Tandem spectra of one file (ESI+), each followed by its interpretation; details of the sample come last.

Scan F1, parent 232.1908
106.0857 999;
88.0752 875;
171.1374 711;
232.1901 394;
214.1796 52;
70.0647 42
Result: Likely N,N-bis(2-hydroxyethyl)octanamide, CCCCCCCC(=O)N(CCO)CCO (C12H25NO3, [M+H]+). Likely class: Fatty Acyls. Estimated probability 0.78. It comes off at 5.7 min.
Peak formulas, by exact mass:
  232.1901 C12H26NO3+ (precursor)
  214.1796 C12H24NO2+ loss of H2O
  171.1374 C10H19O2+ loss of C2H7NO
  106.0857 C4H12NO2+ (piece *N(CCO)CCO)
  88.0752 C4H10NO+ loss of C8H16O2
  70.0647 C4H8N+ loss of C8H18O3
Structure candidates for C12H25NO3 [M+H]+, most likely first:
  N,N-bis(2-hydroxyethyl)octanamide, CCCCCCCC(=O)N(CCO)CCO 78%
  something else 22%

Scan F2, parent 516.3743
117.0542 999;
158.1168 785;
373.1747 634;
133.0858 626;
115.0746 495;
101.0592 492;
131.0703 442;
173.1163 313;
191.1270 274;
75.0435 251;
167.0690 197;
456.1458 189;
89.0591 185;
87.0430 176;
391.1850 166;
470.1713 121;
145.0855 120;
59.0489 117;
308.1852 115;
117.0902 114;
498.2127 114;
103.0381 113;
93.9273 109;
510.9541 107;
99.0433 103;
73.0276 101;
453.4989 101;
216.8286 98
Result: Ion formula C24H54NO10+; adduct and structure open. A better scan would help confirm this. Estimated probability 0.93. It comes off at 5.8 min.
Peak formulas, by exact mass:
  191.1270 C9H19O4+
  173.1163 C9H17O3+
  167.0690 C9H11O3+
  158.1168 C8H16NO2+
  145.0855 C7H13O3+
  133.0858 C6H13O3+
  131.0703 C6H11O3+
  117.0902 C6H13O2+
  117.0542 C5H9O3+
  115.0746 C6H11O2+
  103.0381 C4H7O3+
  101.0592 C5H9O2+
  99.0433 C5H7O2+
  89.0591 C4H9O2+
  87.0430 C4H7O2+
  75.0435 C3H7O2+
  73.0276 C3H5O2+
  59.0489 C3H7O+

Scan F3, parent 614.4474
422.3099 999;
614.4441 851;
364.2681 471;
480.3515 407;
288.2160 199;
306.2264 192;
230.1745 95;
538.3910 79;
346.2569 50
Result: Ranked ion formulas (unconfirmed): C30H64NO11+, score 0.70. Under C30H64NO11+: main product ions: 538.3910 C27H56NO9+, 480.3515 C24H50NO8+, 422.3099 C21H44NO7+, 364.2681 C18H38NO6+, 306.2264 C15H32NO5+, 288.2160 C15H30NO4+, 230.1745 C12H24NO3+. It comes off at 5.8 min.

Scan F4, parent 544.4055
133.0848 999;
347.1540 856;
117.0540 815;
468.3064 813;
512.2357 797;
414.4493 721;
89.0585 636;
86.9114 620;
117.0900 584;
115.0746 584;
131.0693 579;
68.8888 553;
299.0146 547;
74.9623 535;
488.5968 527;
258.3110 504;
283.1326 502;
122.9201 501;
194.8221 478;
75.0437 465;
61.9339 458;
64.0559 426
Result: Ion formula probably C26H58NO10+. A better scan would help confirm this. It comes off at 5.9 min.

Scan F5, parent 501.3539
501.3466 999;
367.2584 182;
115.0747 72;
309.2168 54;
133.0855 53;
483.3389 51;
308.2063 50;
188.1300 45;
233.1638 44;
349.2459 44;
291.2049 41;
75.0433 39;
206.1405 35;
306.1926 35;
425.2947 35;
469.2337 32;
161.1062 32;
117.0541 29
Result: Ion formula probably C24H51O10+. The selected precursor is its M+2 isotope peak. It comes off at 5.9 min.

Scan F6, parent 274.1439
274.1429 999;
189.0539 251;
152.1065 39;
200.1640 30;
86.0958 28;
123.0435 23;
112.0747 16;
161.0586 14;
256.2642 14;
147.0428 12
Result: Tentatively O=C(C=CC=Cc1ccc(O)c(O)c1)N1CCCCC1 (C16H19NO3, [M+H]+). Estimated probability 0.64. It comes off at 6.0 min.
Peak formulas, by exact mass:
  274.1429 C16H20NO3+ (precursor)
  189.0539 C11H9O3+ loss of C5H11N
  161.0586 C10H9O2+ loss of C6H11NO
  152.1065 C9H14NO+ loss of C7H6O2
  147.0428 C9H7O2+ loss of C7H13NO
  123.0435 C7H7O2+ loss of C9H13NO
  112.0747 C6H10NO+ loss of C10H10O2
  86.0958 C5H12N+ loss of C11H8O3
Structure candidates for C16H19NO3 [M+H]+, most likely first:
  O=C(C=CC=Cc1ccc(O)c(O)c1)N1CCCCC1 64%
  something else 36%

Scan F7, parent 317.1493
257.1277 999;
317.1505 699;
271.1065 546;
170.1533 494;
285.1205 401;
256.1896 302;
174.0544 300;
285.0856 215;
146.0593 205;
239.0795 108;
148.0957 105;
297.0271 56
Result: Likely formula C17H20N2O4 ([M+H]+, ion C17H21N2O4+). Estimated probability 0.70. It comes off at 6.1 min.
Peak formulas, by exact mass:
  317.1505 C17H21N2O4+ (precursor)
  271.1065 C15H15N2O3+ loss of C2H6O
  257.1277 C15H17N2O2+ loss of C2H4O2
  239.0795 C14H11N2O2+ loss of C3H10O2
  174.0544 C10H8NO2+ loss of C7H13NO2
  148.0957 C6H14NO3+ loss of C11H7NO
  146.0593 C9H8NO+ loss of C8H13NO3

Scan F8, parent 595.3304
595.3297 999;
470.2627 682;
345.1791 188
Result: Ion formula C26H52NaO13+; adduct and structure open. This ion alone may not settle the call. It comes off at 6.2 min.

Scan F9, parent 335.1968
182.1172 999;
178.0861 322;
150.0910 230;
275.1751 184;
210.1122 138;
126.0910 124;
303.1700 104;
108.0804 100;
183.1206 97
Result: Likely formula C18H26N2O4 ([M+H]+, ion C18H27N2O4+). Estimated probability 0.85. It comes off at 6.3 min.
Peak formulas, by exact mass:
  275.1751 C16H23N2O2+ loss of C2H4O2
  210.1122 C11H16NO3+ loss of C7H11NO
  182.1172 C10H16NO2+ loss of C8H11NO2
  178.0861 C10H12NO2+ loss of C8H15NO2
  150.0910 C9H12NO+ loss of C9H15NO3
  126.0910 C7H12NO+
  108.0804 C7H10N+

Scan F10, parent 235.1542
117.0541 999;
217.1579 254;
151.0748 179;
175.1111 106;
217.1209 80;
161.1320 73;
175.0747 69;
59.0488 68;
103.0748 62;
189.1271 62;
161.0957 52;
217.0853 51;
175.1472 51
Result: [M+H]+ of C11H22O5; a weak lead is methyl 2-[2-(2-butoxyethoxy)ethoxy]acetate, CCCCOCCOCCOCC(=O)OC or something close to it. Estimated probability 0.51. It comes off at 6.3 min.
Peak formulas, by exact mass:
  151.0748 C9H11O2+ loss of C2H12O3
  117.0541 C5H9O3+ loss of C6H14O2
  103.0748 C5H11O2+ loss of C6H12O3
  59.0488 C3H7O+ loss of C8H16O4
Structure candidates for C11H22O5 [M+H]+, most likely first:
  methyl 2-[2-(2-butoxyethoxy)ethoxy]acetate, CCCCOCCOCCOCC(=O)OC 38%
  something else 62%

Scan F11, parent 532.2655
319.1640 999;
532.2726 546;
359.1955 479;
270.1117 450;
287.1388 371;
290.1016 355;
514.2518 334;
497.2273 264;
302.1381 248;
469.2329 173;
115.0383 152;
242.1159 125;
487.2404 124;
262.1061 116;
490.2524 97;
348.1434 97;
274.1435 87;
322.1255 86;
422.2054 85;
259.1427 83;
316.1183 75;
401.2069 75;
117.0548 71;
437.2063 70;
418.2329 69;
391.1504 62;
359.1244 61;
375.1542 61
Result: Neutral losses: H2O to 514.2518, H2O + NH3 to 497.2273. Fragments with one fitting formula: 115.0383 C5H7O3+. It comes off at 6.3 min.

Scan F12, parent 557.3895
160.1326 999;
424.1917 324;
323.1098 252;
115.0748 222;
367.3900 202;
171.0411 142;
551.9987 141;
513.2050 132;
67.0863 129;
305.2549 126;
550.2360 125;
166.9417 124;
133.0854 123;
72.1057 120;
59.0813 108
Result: Ion formula C27H57O11+; adduct and structure open. A better scan would help confirm this. It comes off at 6.4 min.

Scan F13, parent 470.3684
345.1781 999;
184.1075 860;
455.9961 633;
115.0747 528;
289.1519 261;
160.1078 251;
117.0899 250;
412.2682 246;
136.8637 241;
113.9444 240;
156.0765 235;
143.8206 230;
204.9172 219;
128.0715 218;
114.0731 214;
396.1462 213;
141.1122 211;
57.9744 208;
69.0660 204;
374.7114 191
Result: Ion formula C23H52NO8+; adduct and structure open. A better scan would help confirm this. It comes off at 6.5 min.

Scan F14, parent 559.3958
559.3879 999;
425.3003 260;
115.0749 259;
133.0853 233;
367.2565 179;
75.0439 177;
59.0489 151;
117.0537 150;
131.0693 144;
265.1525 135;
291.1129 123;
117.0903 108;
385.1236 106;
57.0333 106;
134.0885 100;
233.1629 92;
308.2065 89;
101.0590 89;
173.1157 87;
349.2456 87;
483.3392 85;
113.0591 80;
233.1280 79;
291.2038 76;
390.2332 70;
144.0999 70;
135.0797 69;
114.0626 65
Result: Ion formula probably C27H57O11+. The selected precursor is its M+2 isotope peak. It comes off at 6.5 min.

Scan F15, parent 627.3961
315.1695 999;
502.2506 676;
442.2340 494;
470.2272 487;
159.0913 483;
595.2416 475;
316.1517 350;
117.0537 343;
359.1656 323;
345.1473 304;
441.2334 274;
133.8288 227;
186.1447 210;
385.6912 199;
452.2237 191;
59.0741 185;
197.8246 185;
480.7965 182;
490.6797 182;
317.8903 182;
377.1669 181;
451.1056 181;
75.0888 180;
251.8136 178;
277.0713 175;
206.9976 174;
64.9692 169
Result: Fragments with one fitting formula: 159.0913 C10H11N2+, 117.0537 C5H9O3+. Commonly read as 159.0913 (tryptophan immonium), though other structures fit. It comes off at 6.7 min.

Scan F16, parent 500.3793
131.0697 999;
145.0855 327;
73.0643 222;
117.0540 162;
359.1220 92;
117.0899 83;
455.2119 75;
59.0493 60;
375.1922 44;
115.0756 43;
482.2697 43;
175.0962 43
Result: [M+NH4]+ of C24H50O9; a weak lead is PPG (8), CC(O)COC(C)COC(C)COC(C)COC(C)COC(C)COC(C)COC(C)CO or something close to it. Likely class: Organooxygen compounds. Estimated probability 0.57. It comes off at 7.1 min.
Peak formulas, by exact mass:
  175.0962 C8H15O4+
  145.0855 C7H13O3+
  131.0697 C6H11O3+
  117.0899 C6H13O2+
  117.0540 C5H9O3+
  115.0756 C6H11O2+
  73.0643 C4H9O+
  59.0493 C3H7O+
Structure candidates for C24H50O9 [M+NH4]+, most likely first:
  PPG (8), CC(O)COC(C)COC(C)COC(C)COC(C)COC(C)COC(C)COC(C)CO 20%
  CC(O)COC(C)COC(C)COC(C)COCC(C)OCC(C)OCC(C)OCC(C)O 3%
  something else 77%

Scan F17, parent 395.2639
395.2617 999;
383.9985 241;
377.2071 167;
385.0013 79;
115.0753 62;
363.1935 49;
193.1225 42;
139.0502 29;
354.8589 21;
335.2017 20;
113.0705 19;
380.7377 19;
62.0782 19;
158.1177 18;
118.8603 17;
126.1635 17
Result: Ion formula probably C19H39O8+. This ion alone may not settle the call. It comes off at 7.1 min.

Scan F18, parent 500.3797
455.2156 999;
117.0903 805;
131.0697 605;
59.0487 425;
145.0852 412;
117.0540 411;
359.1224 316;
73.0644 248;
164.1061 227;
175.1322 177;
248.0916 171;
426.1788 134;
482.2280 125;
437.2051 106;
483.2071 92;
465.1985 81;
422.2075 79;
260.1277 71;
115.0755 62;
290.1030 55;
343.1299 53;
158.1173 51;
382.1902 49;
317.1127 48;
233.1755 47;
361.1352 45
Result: Ion formula probably C24H54NO9+. Likely class: Organooxygen compounds. Estimated probability 0.87. It comes off at 7.1 min.
Peak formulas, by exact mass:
  175.1322 C9H19O3+
  164.1061 C10H14NO+
  158.1173 C8H16NO2+
  145.0852 C7H13O3+
  131.0697 C6H11O3+
  117.0903 C6H13O2+
  117.0540 C5H9O3+
  115.0755 C6H11O2+
  73.0644 C4H9O+
  59.0487 C3H7O+

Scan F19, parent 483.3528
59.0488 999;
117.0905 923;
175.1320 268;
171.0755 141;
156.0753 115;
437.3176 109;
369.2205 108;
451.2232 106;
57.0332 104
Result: Likely PPG (8), CC(O)COC(C)COC(C)COC(C)COC(C)COC(C)COC(C)COC(C)CO (C24H50O9, [M+H]+). Estimated probability 0.83. It comes off at 7.1 min.
Peak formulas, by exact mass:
  175.1320 C9H19O3+
  117.0905 C6H13O2+
  59.0488 C3H7O+
  57.0332 C3H5O+
Structure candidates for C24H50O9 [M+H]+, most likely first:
  PPG (8), CC(O)COC(C)COC(C)COC(C)COC(C)COC(C)COC(C)COC(C)CO 83%
  something else 17%

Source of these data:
Source given for the study: environmental samples
Instrument: LTQ Orbitrap Elite
Preparation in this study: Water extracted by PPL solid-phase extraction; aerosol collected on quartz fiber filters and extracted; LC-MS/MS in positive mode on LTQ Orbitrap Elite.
Run details: material: seawater or river water; setting: river water (Tijuana River); extract: PPL solid-phase extraction; method: LC-MS/MS positive mode, LTQ Orbitrap Elite; site: Tijuana River; latitude and longitude as deposited: 32.55 N, 117.08 W
Dataset: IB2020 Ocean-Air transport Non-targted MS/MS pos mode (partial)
